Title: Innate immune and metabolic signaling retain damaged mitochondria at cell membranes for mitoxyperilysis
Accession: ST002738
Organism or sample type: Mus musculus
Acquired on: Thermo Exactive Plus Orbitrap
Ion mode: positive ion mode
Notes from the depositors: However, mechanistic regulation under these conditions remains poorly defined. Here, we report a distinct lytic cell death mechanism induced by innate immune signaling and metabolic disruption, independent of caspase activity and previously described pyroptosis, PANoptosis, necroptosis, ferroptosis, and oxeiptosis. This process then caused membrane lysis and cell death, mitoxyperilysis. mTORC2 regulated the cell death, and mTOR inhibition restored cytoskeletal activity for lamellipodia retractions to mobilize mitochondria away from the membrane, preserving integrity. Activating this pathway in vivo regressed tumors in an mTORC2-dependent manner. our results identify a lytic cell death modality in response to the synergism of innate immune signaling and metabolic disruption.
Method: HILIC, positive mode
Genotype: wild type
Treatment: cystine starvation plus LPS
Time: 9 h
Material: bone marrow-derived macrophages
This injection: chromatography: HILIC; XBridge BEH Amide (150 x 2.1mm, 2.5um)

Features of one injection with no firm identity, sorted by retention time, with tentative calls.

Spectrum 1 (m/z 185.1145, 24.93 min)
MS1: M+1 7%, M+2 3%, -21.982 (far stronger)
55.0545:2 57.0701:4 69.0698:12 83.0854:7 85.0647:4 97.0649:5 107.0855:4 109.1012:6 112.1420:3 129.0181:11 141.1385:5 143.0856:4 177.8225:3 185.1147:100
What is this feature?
By mass alone: 57.0701 C4H9+. No confident formula. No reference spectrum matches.

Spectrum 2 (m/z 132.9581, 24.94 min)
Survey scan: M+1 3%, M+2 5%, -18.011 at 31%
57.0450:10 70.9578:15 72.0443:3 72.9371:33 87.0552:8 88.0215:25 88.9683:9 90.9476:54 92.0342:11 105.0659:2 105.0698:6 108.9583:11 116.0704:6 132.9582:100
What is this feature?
Likely iron adduct ion: FeC2H5O3+. Estimated probability 0.97.

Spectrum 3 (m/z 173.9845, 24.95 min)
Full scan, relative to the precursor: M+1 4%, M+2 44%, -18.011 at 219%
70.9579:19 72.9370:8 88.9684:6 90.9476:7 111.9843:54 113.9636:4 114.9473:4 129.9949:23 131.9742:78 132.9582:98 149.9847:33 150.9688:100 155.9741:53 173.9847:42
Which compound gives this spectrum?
Reads as inorganic or metal-containing ion. Estimated probability 0.80.

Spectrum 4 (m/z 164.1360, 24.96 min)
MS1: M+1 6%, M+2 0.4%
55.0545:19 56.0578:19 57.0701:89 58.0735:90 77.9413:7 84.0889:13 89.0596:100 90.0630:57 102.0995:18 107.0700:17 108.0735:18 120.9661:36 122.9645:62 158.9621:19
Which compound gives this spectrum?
Mass differences fit C4H8 to 108.0735. No confident formula. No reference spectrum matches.

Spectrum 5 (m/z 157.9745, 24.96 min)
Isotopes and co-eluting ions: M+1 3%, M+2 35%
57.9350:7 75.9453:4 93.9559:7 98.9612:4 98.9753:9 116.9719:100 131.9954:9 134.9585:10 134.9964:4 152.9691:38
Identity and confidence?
Reads as inorganic or metal-containing ion. Estimated probability 0.80.

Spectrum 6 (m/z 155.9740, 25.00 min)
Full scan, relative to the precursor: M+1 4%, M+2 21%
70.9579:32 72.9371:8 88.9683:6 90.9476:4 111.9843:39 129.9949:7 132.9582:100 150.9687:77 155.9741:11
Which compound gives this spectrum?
Reads as inorganic or metal-containing ion. Estimated probability 0.80.

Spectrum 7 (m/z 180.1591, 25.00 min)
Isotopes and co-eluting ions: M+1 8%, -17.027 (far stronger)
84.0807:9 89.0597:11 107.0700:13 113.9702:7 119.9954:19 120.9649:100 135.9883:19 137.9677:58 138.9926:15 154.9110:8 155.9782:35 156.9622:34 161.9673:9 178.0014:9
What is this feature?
Reads as inorganic or metal-containing ion. This scan alone may not settle the call. Estimated probability 0.78.

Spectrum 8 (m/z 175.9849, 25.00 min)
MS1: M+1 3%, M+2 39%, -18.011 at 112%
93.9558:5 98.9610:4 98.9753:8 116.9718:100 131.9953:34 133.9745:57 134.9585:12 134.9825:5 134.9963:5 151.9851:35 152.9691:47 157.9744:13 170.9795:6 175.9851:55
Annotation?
Reads as inorganic or metal-containing ion. Estimated probability 0.80.

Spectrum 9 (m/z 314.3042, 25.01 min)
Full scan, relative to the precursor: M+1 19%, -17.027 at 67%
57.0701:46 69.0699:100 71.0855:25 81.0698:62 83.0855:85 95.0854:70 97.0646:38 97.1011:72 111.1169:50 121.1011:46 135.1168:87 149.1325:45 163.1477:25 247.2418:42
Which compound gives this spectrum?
C19H40NO2+; most likely C19H36O2 as [M+NH4]+. No structure assigned. Class: Fatty Acyls. Estimated probability 0.71.
Peaks:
m/z 57.0701 C4H9+
m/z 69.0699 C5H9+
m/z 71.0855 C5H11+
m/z 81.0698 C6H9+
m/z 83.0855 C6H11+
m/z 95.0854 C7H11+
m/z 97.0646 C6H9O+
m/z 97.1011 C7H13+
m/z 111.1169 C8H15+
m/z 121.1011 C9H13+ (loss of C10H27NO2)
m/z 135.1168 C10H15+ (loss of C9H25NO2)
m/z 149.1325 C11H17+ (loss of C8H23NO2)
m/z 163.1477 C12H19+ (loss of C7H21NO2)
m/z 247.2418 C18H31+ (loss of CH9NO2)

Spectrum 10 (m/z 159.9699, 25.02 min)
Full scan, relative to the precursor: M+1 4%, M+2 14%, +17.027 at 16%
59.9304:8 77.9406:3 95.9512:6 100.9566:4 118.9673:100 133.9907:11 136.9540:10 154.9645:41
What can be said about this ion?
Reads as inorganic or metal-containing ion. Estimated probability 0.80.

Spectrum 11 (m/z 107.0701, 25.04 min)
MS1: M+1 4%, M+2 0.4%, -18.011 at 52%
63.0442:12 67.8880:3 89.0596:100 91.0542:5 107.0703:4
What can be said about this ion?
[M+H]+ of C4H10O3, probably Diethylene glycol, OCCOCCO. Estimated probability 0.70.
Candidates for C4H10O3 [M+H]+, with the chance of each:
Diethylene glycol, OCCOCCO (70%)
not listed (30%)
Peaks:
m/z 63.0442 C2H7O2+ (loss of C2H4O)
m/z 89.0596 C4H9O2+ (loss of H2O)
m/z 107.0703 precursor

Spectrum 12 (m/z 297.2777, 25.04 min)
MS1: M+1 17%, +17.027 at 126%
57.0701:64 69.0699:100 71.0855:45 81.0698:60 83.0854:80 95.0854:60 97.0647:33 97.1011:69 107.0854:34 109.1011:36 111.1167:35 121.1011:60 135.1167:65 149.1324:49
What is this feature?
Tentatively the lipid FA 18:1 methyl ester (C19H36O2, [M+H]+). Estimated probability 0.65.
Peaks:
m/z 57.0701 C4H9+
m/z 69.0699 C5H9+
m/z 71.0855 C5H11+
m/z 81.0698 C6H9+
m/z 83.0854 C6H11+
m/z 95.0854 C7H11+
m/z 97.0647 C6H9O+
m/z 97.1011 C7H13+
m/z 107.0854 C8H11+ (loss of C11H26O2)
m/z 109.1011 C8H13+ (loss of C11H24O2)
m/z 111.1167 C8H15+ (loss of C11H22O2)
m/z 121.1011 C9H13+ (loss of C10H24O2)
m/z 135.1167 C10H15+ (loss of C9H22O2)
m/z 149.1324 C11H17+ (loss of C8H20O2)

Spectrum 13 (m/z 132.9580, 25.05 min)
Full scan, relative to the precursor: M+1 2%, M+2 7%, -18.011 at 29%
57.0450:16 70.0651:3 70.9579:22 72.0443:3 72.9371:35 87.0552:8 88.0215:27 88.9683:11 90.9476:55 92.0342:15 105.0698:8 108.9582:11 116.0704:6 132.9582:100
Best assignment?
Likely iron adduct ion: FeC2H5O3+. Estimated probability 0.97.

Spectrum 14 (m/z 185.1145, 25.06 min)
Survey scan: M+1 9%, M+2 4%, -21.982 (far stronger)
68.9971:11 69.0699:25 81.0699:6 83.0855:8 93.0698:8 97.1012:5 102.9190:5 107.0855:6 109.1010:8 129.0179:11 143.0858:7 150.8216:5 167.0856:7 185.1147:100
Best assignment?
No confident formula. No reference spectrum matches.

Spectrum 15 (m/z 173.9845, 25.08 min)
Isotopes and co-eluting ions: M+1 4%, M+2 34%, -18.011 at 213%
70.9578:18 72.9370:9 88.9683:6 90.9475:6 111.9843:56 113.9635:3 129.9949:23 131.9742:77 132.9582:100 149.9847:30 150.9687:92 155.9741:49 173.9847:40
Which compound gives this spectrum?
Reads as inorganic or metal-containing ion. Estimated probability 0.80.

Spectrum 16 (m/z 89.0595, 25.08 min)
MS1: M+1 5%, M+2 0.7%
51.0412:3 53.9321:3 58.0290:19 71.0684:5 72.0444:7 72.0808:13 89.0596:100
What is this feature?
Tentative composition C4H9O2+. Another ion of the same compound would help confirm this.

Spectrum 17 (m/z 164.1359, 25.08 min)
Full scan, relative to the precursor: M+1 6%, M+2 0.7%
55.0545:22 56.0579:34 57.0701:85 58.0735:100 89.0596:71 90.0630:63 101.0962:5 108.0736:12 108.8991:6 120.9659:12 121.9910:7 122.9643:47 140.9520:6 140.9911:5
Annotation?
Mass differences fit C4H8 to 108.0736. No confident formula. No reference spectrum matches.

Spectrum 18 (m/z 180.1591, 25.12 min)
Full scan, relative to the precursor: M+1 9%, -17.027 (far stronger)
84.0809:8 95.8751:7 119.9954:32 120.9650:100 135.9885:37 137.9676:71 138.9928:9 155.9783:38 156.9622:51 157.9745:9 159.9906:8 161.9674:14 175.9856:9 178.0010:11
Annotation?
Reads as inorganic or metal-containing ion. This scan alone may not settle the call. Estimated probability 0.78.

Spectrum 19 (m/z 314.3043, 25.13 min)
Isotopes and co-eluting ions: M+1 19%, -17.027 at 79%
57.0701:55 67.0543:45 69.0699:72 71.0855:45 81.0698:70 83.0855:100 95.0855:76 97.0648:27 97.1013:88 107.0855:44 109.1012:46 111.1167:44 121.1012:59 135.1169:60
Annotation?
C19H40NO2+; most likely C19H36O2 as [M+NH4]+. No structure assigned. Estimated probability 0.72.
Peaks:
m/z 57.0701 C4H9+
m/z 67.0543 C5H7+
m/z 69.0699 C5H9+
m/z 71.0855 C5H11+
m/z 81.0698 C6H9+
m/z 83.0855 C6H11+
m/z 95.0855 C7H11+
m/z 97.0648 C6H9O+
m/z 97.1013 C7H13+
m/z 107.0855 C8H11+
m/z 109.1012 C8H13+
m/z 111.1167 C8H15+
m/z 121.1012 C9H13+ (loss of C10H27NO2)
m/z 135.1169 C10H15+ (loss of C9H25NO2)

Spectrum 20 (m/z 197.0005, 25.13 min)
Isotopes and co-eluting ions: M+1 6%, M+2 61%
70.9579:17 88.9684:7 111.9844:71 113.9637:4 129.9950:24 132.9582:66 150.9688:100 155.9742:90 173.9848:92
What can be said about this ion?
Reads as inorganic or metal-containing ion. Estimated probability 0.80.

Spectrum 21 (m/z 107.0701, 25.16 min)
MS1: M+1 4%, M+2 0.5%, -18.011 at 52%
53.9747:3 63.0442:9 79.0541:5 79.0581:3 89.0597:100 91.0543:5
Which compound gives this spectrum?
[M+H]+ of C4H10O3, probably Diethylene glycol, OCCOCCO. Estimated probability 0.71.
Candidates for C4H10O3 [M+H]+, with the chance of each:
Diethylene glycol, OCCOCCO (71%)
not listed (29%)
Peaks:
m/z 63.0442 C2H7O2+ (loss of C2H4O)
m/z 89.0597 C4H9O2+ (loss of H2O)

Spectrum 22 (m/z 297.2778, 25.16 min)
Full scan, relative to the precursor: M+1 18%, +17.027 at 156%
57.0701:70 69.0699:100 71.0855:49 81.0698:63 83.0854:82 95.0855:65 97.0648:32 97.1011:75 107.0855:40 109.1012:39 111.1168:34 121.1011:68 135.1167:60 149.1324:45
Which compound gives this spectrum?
Tentatively the lipid FA 18:1 methyl ester (C19H36O2, [M+H]+). Estimated probability 0.65.
Peaks:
m/z 57.0701 C4H9+
m/z 69.0699 C5H9+
m/z 71.0855 C5H11+
m/z 81.0698 C6H9+
m/z 83.0854 C6H11+
m/z 95.0855 C7H11+
m/z 97.0648 C6H9O+
m/z 97.1011 C7H13+
m/z 107.0855 C8H11+ (loss of C11H26O2)
m/z 109.1012 C8H13+ (loss of C11H24O2)
m/z 111.1168 C8H15+ (loss of C11H22O2)
m/z 121.1011 C9H13+ (loss of C10H24O2)
m/z 135.1167 C10H15+ (loss of C9H22O2)
m/z 149.1324 C11H17+ (loss of C8H20O2)

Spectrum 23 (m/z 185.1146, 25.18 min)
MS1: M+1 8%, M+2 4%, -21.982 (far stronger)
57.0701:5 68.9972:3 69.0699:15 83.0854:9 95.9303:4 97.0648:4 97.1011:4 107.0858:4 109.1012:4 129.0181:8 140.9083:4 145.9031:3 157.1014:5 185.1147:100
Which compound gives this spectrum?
By mass alone: 57.0701 C4H9+. No confident formula. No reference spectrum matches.

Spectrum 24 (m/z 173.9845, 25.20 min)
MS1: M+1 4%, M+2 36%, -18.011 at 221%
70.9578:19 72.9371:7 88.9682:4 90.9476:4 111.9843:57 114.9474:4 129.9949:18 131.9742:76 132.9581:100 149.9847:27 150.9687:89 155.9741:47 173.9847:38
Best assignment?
Reads as inorganic or metal-containing ion. Estimated probability 0.80.

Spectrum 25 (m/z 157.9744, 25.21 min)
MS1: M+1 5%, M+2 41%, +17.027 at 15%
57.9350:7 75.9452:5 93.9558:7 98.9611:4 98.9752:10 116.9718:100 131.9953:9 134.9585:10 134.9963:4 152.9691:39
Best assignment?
Reads as inorganic or metal-containing ion. Estimated probability 0.80.

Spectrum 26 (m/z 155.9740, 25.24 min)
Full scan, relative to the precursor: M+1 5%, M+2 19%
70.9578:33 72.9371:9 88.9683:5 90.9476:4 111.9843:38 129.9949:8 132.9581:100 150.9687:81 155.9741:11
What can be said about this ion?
Reads as inorganic or metal-containing ion. Estimated probability 0.80.

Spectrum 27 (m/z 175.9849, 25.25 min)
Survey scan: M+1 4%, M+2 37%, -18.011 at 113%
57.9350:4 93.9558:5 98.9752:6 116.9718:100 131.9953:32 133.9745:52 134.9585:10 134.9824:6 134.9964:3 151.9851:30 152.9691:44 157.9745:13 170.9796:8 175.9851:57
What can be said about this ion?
Reads as inorganic or metal-containing ion. Estimated probability 0.80.

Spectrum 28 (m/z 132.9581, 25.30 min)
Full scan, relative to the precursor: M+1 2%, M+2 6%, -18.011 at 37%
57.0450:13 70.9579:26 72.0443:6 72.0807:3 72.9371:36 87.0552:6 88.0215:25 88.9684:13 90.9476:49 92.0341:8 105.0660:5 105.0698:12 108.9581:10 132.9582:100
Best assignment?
Likely iron adduct ion: FeC2H5O3+. Estimated probability 0.97.

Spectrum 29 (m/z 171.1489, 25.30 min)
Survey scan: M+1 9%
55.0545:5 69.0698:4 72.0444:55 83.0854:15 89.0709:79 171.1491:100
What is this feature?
C9H19N2O+; most likely C9H18N2O as [M+H]+. No structure assigned. Estimated probability 0.90.
Candidates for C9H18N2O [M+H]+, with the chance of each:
3-Cyclohexyl-1,1-dimethylurea, CN(C)C(=O)NC1CCCCC1 (28%)
not listed (72%)
Peaks:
m/z 55.0545 C4H7+ (loss of C5H12N2O)
m/z 69.0698 C5H9+ (loss of C4H10N2O)
m/z 72.0444 C3H6NO+ (loss of C6H13N)
m/z 83.0854 C6H11+ (loss of C3H8N2O)
m/z 89.0709 C3H9N2O+ (loss of C6H10)
m/z 171.1491 precursor
